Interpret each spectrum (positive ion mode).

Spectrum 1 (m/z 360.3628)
DOMINANT: 91.0544 [C7H7+]. MAJOR: 58.0652 [C3H8N+]. MINOR: 268.3004 [C18H38N+ (C7H8 lost)]	163.8400	228.2334	176.9569	291.6989	63.9594	188.2289	81.0977	170.9482	310.6855	84.9478. TRACE: 71.9360	314.0596.
-> [M]+ of C25H46N; a weak lead is Cetalkonium, CCCCCCCCCCCCCCCC[N+](C)(C)Cc1ccccc1 or something close to it. Class: Benzene and substituted derivatives. This scan alone may not settle the call. Collision energy 60.
Candidates for C25H46N [M]+, with the chance of each: Cetalkonium, CCCCCCCCCCCCCCCC[N+](C)(C)Cc1ccccc1 0.51 | benzyl-decyl-heptyl-methylazanium, CCCCCCCCCC[N+](C)(CCCCCCC)Cc1ccccc1 0.08 | other 0.41

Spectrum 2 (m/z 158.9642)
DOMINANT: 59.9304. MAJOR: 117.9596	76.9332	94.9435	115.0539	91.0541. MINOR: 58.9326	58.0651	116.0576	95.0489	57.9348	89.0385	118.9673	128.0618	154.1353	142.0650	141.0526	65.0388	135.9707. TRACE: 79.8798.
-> Likely inorganic or metal-containing ion. Collision energy 80.

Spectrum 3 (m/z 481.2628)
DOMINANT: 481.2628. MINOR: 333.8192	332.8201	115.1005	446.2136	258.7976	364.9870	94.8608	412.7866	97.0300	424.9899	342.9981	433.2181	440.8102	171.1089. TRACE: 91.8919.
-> Ion formula probably C20H42NaO11+. Another ion of the same compound would help confirm this. Collision energy 15.

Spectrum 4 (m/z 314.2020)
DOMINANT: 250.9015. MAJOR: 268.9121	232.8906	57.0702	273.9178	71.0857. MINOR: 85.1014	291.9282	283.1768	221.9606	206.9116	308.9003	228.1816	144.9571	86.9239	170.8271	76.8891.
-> Small ions: 85.1014 C6H13+, 71.0857 C5H11+, 57.0702 C4H9+. Collision energy 20.

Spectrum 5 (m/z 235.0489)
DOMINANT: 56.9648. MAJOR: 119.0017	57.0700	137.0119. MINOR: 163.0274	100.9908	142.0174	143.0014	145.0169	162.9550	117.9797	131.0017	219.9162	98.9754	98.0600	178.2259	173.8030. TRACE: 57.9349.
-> Likely calcium adduct ion: CaC7H15O6+. Collision energy 50.

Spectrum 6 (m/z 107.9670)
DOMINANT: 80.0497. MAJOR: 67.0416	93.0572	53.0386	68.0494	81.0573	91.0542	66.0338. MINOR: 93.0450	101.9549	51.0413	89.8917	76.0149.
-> Unknown. Collision energy 30.

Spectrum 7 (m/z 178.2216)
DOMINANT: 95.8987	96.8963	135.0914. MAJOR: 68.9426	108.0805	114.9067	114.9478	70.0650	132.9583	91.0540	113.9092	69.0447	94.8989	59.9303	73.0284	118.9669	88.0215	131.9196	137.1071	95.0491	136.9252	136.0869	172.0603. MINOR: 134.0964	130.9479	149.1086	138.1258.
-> Unassigned. Collision energy 50.

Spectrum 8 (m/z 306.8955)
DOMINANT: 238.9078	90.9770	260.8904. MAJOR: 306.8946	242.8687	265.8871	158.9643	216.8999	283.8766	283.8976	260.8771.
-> Likely inorganic or metal-containing ion. This scan alone may not settle the call. Collision energy 10.

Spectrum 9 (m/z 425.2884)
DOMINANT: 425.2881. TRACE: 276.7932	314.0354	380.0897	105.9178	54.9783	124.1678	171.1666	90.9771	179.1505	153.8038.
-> Ion formula probably C22H42NaO6+. Another ion of the same compound would help confirm this. Collision energy 40.

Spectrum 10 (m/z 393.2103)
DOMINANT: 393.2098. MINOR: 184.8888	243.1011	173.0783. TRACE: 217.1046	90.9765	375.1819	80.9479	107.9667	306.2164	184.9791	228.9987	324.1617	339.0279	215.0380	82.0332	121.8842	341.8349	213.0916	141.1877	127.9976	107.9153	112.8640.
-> C16H34NaO9+; most likely C16H34O9 as [M+Na]+. No structure assigned. Collision energy 40.

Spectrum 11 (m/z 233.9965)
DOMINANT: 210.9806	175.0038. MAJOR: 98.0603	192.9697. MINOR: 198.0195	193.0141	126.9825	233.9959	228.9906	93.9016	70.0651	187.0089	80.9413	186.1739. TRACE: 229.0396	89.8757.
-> No annotation. Collision energy 40.

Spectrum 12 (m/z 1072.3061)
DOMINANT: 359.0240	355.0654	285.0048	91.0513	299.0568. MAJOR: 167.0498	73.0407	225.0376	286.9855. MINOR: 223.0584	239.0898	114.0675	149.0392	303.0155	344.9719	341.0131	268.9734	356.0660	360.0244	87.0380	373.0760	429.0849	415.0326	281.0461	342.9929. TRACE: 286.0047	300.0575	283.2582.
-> Likely siloxane background ion. Collision energy 30.

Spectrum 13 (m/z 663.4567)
DOMINANT: 495.2674 [C30H40O4P+ (C12H24 lost)]. MAJOR: 551.3300 [C34H48O4P+ (C8H16 lost)]	439.2047 [C26H32O4P+]. MINOR: 136.0620	367.7606	279.8230	297.0510	239.1790 [C18H23+]	376.2396	74.0904	515.0023	470.3571	614.4467	372.7114	451.0422.
-> Likely Tris(2,4-di-tert-butylphenyl)phosphate, CC(C)(C)c1ccc(OP(=O)(Oc2ccc(C(C)(C)C)cc2C(C)(C)C)Oc2ccc(C(C)(C)C)cc2C(C)(C)C)c(C(C)(C)C)c1 (C42H63O4P, [M+H]+). Collision energy 30.
Candidates for C42H63O4P [M+H]+, with the chance of each: Tris(2,4-di-tert-butylphenyl)phosphate, CC(C)(C)c1ccc(OP(=O)(Oc2ccc(C(C)(C)C)cc2C(C)(C)C)Oc2ccc(C(C)(C)C)cc2C(C)(C)C)c(C(C)(C)C)c1 0.72 | tris(3,5-ditert-butylphenyl) phosphate, CC(C)(C)c1cc(OP(=O)(Oc2cc(C(C)(C)C)cc(C(C)(C)C)c2)Oc2cc(C(C)(C)C)cc(C(C)(C)C)c2)cc(C(C)(C)C)c1 0.04 | other 0.24

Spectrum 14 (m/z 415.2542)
DOMINANT: 89.0601 [C4H9O2+]. MAJOR: 133.0862 [C6H13O3+]. MINOR: 80.9479	90.9768	294.8364	312.8479	178.0324	91.0574	280.8575	87.0443 [C4H7O2+]	220.9356	186.0907	185.0320	293.1104	303.9019	327.6788	98.9282	274.7044	248.1348.
-> [M+H]+ of C18H38O10; best candidate, uncertain: Nonaethylene glycol, OCCOCCOCCOCCOCCOCCOCCOCCOCCO. Collision energy 30.
Candidates for C18H38O10 [M+H]+, with the chance of each: Nonaethylene glycol, OCCOCCOCCOCCOCCOCCOCCOCCOCCO 0.69 | other 0.31

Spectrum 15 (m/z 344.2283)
DOMINANT: 89.0598 [C4H9O2+]. MINOR: 133.0860 [C6H13O3+]	173.0133	87.0440 [C4H7O2+]	130.0861	294.2912. TRACE: 155.8550	237.8005	281.8406	227.8504	319.1199	134.0867	114.9438	187.1722	259.9933	214.7510.
-> [M+NH4]+ of C14H30O8; best candidate, uncertain: heptaethylene glycol, OCCOCCOCCOCCOCCOCCOCCO. This scan alone may not settle the call. Collision energy 50.
Candidates for C14H30O8 [M+NH4]+, with the chance of each: heptaethylene glycol, OCCOCCOCCOCCOCCOCCOCCO 0.60 | other 0.40

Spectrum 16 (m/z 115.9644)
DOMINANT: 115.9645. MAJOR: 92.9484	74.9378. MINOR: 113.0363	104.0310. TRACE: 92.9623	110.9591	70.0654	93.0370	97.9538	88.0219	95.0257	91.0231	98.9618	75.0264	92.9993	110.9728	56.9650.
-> Likely inorganic or metal-containing ion. This scan alone may not settle the call. Collision energy 10.

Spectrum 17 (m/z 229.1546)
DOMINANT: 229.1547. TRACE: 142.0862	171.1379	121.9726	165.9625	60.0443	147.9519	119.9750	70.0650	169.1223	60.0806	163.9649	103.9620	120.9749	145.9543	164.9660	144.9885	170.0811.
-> Ion formula probably C11H21N2O3+. The call may need more than this one scan. Collision energy 20.

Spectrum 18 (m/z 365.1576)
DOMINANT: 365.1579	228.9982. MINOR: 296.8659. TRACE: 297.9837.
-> Composition C14H30KO8+; not identified further. Another ion of the same compound would help confirm this. Collision energy 10.

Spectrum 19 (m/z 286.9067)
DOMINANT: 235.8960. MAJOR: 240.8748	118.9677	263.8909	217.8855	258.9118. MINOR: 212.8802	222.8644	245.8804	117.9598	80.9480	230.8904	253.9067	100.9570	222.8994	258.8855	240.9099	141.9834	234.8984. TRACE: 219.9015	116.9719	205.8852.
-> Likely inorganic or metal-containing ion. Collision energy 30.

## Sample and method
Source given for the study: Homo sapiens
Title: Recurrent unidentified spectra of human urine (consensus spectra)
